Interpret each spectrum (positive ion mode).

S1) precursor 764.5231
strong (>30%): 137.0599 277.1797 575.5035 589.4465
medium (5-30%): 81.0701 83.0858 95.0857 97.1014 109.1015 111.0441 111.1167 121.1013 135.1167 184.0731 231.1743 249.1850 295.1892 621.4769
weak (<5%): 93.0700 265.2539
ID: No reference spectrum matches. No confident formula. By mass alone: 135.1167 C10H15+, 121.1013 C9H13+, 111.1167 C8H15+, 111.0441 C6H7O2+, 109.1015 C8H13+, 97.1014 C7H13+, 95.0857 C7H11+, 83.0858 C6H11+, 81.0701 C6H9+. RT = 5.5 min

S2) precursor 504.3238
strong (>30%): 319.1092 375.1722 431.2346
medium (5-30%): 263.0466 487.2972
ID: [M+NH4]+ of C29H43O4P; best candidate, uncertain: CC(C)(C)c1cc2c(c(C(C)(C)C)c1)OP(=O)(O)Oc1c(cc(C(C)(C)C)cc1C(C)(C)C)C2. Confidence 0.63. RT = 5.5 min.
Peak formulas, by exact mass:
263.0466 = C13H12O4P+
319.1092 = C17H20O4P+
375.1722 = C21H28O4P+
431.2346 = C25H36O4P+ loss of C4H11N
487.2972 = C29H44O4P+ loss of NH3
Candidates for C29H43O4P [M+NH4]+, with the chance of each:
CC(C)(C)c1cc2c(c(C(C)(C)C)c1)OP(=O)(O)Oc1c(cc(C(C)(C)C)cc1C(C)(C)C)C2, p=0.63
none of these, p=0.37

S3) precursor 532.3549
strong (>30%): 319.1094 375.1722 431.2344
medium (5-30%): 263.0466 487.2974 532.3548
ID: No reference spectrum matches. Ranked ion formulas (unconfirmed): C31H51NO4P+, score 0.32. Neutral losses: C2H7N to 487.2974. RT = 5.5 min

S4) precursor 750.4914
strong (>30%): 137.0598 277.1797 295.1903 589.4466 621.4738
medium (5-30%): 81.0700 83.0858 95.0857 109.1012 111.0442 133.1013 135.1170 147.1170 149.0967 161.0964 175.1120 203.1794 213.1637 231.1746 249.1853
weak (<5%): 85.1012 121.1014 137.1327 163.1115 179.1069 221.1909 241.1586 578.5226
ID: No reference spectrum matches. Ranked ion formulas (unconfirmed): C38H73NO11P+, score 0.34. By mass alone: 149.0967 C10H13O+, 147.1170 C11H15+, 135.1170 C10H15+, 133.1013 C10H13+, 111.0442 C6H7O2+, 109.1012 C8H13+, 95.0857 C7H11+, 83.0858 C6H11+, 81.0700 C6H9+. RT = 5.5 min

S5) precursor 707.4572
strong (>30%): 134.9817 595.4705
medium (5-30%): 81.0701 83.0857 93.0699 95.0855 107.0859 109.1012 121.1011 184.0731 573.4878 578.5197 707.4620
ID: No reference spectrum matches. No confident formula. By mass alone: 121.1011 C9H13+, 109.1012 C8H13+, 107.0859 C8H11+, 95.0855 C7H11+, 93.0699 C7H9+, 83.0857 C6H11+, 81.0701 C6H9+. RT = 5.5 min

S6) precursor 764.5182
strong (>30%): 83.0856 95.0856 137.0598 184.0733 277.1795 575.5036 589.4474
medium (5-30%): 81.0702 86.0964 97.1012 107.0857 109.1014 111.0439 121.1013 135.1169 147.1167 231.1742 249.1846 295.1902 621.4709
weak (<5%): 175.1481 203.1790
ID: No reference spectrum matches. No confident formula. By mass alone: 147.1167 C11H15+, 135.1169 C10H15+, 121.1013 C9H13+, 109.1014 C8H13+, 107.0857 C8H11+, 97.1012 C7H13+, 95.0856 C7H11+, 86.0964 C5H12N+, 83.0856 C6H11+, 81.0702 C6H9+. RT = 5.5 min

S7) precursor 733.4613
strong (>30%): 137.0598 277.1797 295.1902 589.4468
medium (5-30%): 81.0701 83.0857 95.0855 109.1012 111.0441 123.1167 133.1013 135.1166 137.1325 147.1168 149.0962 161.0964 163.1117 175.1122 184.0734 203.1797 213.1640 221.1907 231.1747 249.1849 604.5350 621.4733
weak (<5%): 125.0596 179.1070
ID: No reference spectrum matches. No confident formula. By mass alone: 163.1117 C11H15O+, 149.0962 C10H13O+, 147.1168 C11H15+, 137.1325 C10H17+, 135.1166 C10H15+, 133.1013 C10H13+, 123.1167 C9H15+, 111.0441 C6H7O2+, 109.1012 C8H13+, 95.0855 C7H11+, 83.0857 C6H11+, 81.0701 C6H9+. RT = 5.6 min

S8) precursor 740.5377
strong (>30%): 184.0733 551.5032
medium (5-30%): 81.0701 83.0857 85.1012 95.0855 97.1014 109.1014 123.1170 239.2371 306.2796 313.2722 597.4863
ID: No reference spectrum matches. No confident formula. By mass alone: 123.1170 C9H15+, 109.1014 C8H13+, 97.1014 C7H13+, 95.0855 C7H11+, 85.1012 C6H13+, 83.0857 C6H11+, 81.0701 C6H9+. RT = 5.6 min

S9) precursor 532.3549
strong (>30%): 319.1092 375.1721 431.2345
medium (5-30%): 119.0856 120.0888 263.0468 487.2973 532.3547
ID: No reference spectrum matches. No confident formula. Neutral losses: C2H7N to 487.2973. By mass alone: 119.0856 C9H11+. RT = 5.6 min

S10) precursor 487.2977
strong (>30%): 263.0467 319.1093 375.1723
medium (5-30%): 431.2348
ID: [M+H]+ of C29H43O4P; best candidate, uncertain: CC(C)(C)c1cc2c(c(C(C)(C)C)c1)OP(=O)(O)Oc1c(cc(C(C)(C)C)cc1C(C)(C)C)C2. Likely class: Organic phosphoric acids and derivatives. Confidence 0.54. RT = 5.6 min.
Peak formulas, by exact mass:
263.0467 = C13H12O4P+
319.1093 = C17H20O4P+
375.1723 = C21H28O4P+
431.2348 = C25H36O4P+ loss of C4H8
Candidates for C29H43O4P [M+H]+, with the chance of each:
CC(C)(C)c1cc2c(c(C(C)(C)C)c1)OP(=O)(O)Oc1c(cc(C(C)(C)C)cc1C(C)(C)C)C2, p=0.54
CC(C)(C)c1ccc2c(C(C)(C)C)c1Cc1c(C(C)(C)C)ccc(c1C(C)(C)C)OP(=O)(O)O2, p=0.04
COP1(=O)Oc2c(cc(C(C)(C)C)cc2C(C)(C)C)-c2cc(C(C)(C)C)cc(C(C)(C)C)c2O1, p=0.04
CC(C)(C)c1cc2c(c(C(C)(C)C)c1)Cc1c(cc(C(C)(C)C)cc1C(C)(C)C)OP(=O)(O)O2, p=0.04
none of these, p=0.34

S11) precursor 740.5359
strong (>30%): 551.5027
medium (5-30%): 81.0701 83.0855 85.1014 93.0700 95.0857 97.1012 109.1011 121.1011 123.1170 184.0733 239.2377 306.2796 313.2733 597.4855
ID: Tentative composition C38H77NO10P+. What was isolated is the M+2 isotope of that ion. Confidence 0.60. RT = 5.6 min

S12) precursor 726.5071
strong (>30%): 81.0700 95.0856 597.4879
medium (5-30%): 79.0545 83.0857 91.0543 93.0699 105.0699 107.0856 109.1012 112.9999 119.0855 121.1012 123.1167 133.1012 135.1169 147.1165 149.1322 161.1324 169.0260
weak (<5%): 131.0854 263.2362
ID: [M+NH4]+ of C40H69O8P; a weak lead is CCC=CCC=CCC=CCCCCCCCC(=O)OC(COC(=O)CCCCCCCC=CCC=CCCCCC)COP(=O)(O)OC or something close to it. Likely class: Glycerophospholipids. Confidence 0.66. RT = 5.6 min.
Peak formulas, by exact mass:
79.0545 = C6H7+
81.0700 = C6H9+
83.0857 = C6H11+
91.0543 = C7H7+
93.0699 = C7H9+
95.0856 = C7H11+
105.0699 = C8H9+
107.0856 = C8H11+
109.1012 = C8H13+
112.9999 = CH6O4P+
119.0855 = C9H11+
121.1012 = C9H13+
123.1167 = C9H15+
131.0854 = C10H11+
133.1012 = C10H13+
135.1169 = C10H15+
147.1165 = C11H15+
149.1322 = C11H17+
161.1324 = C12H17+
169.0260 = C4H10O5P+
263.2362 = C18H31O+
Candidates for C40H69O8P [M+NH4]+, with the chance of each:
CCC=CCC=CCC=CCCCCCCCC(=O)OC(COC(=O)CCCCCCCC=CCC=CCCCCC)COP(=O)(O)OC, p=0.66
CCC=CCC=CCC=CCCCCCCCCCC(=O)OC(COC(=O)CCCCCCCC=CCC=CCCC)COP(=O)(O)OC, p=0.04
none of these, p=0.30

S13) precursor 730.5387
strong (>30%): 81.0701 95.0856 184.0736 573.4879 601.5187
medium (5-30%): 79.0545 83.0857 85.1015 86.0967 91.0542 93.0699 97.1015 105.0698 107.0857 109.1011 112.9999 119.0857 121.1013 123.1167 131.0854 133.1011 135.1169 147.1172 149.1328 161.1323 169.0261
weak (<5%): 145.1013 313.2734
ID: Ion C40H77NO8P+, likely [M+H]+ of C40H76NO8P; structure open. Likely class: Glycerophospholipids. Confidence 0.89. RT = 5.6 min.
Peak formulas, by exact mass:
79.0545 = C6H7+
81.0701 = C6H9+
83.0857 = C6H11+
85.1015 = C6H13+
86.0967 = C5H12N+
91.0542 = C7H7+
93.0699 = C7H9+
95.0856 = C7H11+
97.1015 = C7H13+
105.0698 = C8H9+
107.0857 = C8H11+
109.1011 = C8H13+
112.9999 = CH6O4P+
119.0857 = C9H11+
121.1013 = C9H13+
123.1167 = C9H15+
131.0854 = C10H11+
133.1011 = C10H13+
135.1169 = C10H15+
145.1013 = C11H13+
147.1172 = C11H15+
149.1328 = C11H17+
161.1323 = C12H17+
169.0261 = C4H10O5P+
184.0736 = C5H15NO4P+
313.2734 = C19H37O3+
573.4879 = C37H65O4+
601.5187 = C39H69O4+
Candidates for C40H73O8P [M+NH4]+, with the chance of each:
CCC=CCC=CCC=CCCCCCCCC(=O)OC(COC(=O)CCCCCCCCCCCCCCCCC)COP(=O)(O)OC, p=0.19
none of these, p=0.81

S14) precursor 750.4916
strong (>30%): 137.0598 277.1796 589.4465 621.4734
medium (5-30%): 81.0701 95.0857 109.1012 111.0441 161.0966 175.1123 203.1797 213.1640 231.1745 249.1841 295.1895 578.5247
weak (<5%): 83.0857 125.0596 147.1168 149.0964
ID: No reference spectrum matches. Ranked ion formulas (unconfirmed): C38H73NO11P+, score 0.35. By mass alone: 111.0441 C6H7O2+, 109.1012 C8H13+, 95.0857 C7H11+, 81.0701 C6H9+. RT = 5.6 min

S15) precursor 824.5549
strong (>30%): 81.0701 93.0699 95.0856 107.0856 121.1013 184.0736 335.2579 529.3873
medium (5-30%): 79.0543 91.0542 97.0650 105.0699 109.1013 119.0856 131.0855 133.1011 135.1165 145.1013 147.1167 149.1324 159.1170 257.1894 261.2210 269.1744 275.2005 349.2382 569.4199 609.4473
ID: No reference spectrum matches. No confident formula. By mass alone: 159.1170 C12H15+, 149.1324 C11H17+, 147.1167 C11H15+, 145.1013 C11H13+, 135.1165 C10H15+, 133.1011 C10H13+, 131.0855 C10H11+, 121.1013 C9H13+, 119.0856 C9H11+, 109.1013 C8H13+, 107.0856 C8H11+, 105.0699 C8H9+, 97.0650 C6H9O+, 95.0856 C7H11+, 93.0699 C7H9+, 91.0542 C7H7+, 81.0701 C6H9+, 79.0543 C6H7+. RT = 5.6 min

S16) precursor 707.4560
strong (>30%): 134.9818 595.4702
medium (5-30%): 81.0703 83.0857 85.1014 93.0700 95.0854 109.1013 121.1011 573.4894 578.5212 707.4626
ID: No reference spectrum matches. No confident formula. By mass alone: 121.1011 C9H13+, 109.1013 C8H13+, 95.0854 C7H11+, 93.0700 C7H9+, 85.1014 C6H13+, 83.0857 C6H11+, 81.0703 C6H9+. RT = 5.6 min

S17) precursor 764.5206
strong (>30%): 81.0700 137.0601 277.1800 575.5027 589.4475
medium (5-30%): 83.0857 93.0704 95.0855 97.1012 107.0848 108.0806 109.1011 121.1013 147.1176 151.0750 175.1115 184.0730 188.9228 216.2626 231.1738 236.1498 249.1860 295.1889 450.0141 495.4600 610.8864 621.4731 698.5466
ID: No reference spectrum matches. No confident formula. By mass alone: 147.1176 C11H15+, 137.0601 C8H9O2+, 121.1013 C9H13+, 109.1011 C8H13+, 108.0806 C7H10N+, 97.1012 C7H13+, 95.0855 C7H11+, 93.0704 C7H9+, 83.0857 C6H11+, 81.0700 C6H9+. RT = 5.7 min

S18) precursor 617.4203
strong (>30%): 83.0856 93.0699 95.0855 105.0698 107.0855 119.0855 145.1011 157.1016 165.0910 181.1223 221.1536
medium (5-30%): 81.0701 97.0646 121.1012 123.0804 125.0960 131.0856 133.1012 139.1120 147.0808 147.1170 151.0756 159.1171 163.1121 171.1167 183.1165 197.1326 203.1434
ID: Ion C40H57O5+, likely [M+H]+ of C40H56O5; structure open. Likely class: Prenol lipids. Confidence 0.88. RT = 5.7 min.
Peak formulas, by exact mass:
81.0701 = C6H9+
83.0856 = C6H11+
93.0699 = C7H9+
95.0855 = C7H11+
97.0646 = C6H9O+
105.0698 = C8H9+
107.0855 = C8H11+
119.0855 = C9H11+
121.1012 = C9H13+
123.0804 = C8H11O+
125.0960 = C8H13O+
131.0856 = C10H11+
133.1012 = C10H13+
139.1120 = C9H15O+
145.1011 = C11H13+
147.0808 = C10H11O+
147.1170 = C11H15+
151.0756 = C9H11O2+
157.1016 = C12H13+
159.1171 = C12H15+
163.1121 = C11H15O+
165.0910 = C10H13O2+
171.1167 = C13H15+
181.1223 = C11H17O2+
183.1165 = C14H15+
197.1326 = C15H17+
203.1434 = C14H19O+
221.1536 = C14H21O2+

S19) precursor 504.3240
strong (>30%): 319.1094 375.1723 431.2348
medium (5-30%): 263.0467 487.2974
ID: [M+NH4]+ of C29H43O4P; best candidate, uncertain: CC(C)(C)c1cc2c(c(C(C)(C)C)c1)OP(=O)(O)Oc1c(cc(C(C)(C)C)cc1C(C)(C)C)C2. Confidence 0.63. RT = 5.7 min.
Peak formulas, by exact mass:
263.0467 = C13H12O4P+
319.1094 = C17H20O4P+
375.1723 = C21H28O4P+
431.2348 = C25H36O4P+ loss of C4H11N
487.2974 = C29H44O4P+ loss of NH3
Candidates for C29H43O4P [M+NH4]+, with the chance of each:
CC(C)(C)c1cc2c(c(C(C)(C)C)c1)OP(=O)(O)Oc1c(cc(C(C)(C)C)cc1C(C)(C)C)C2, p=0.63
none of these, p=0.37

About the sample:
Organism or sample type: Cucumis melo (melon)
MS platform: Q Exactive
Material: leaves
Treatment: Pseudomonas chlororaphis 1606 alone
Time: 5 days
Project: bacterized leaves
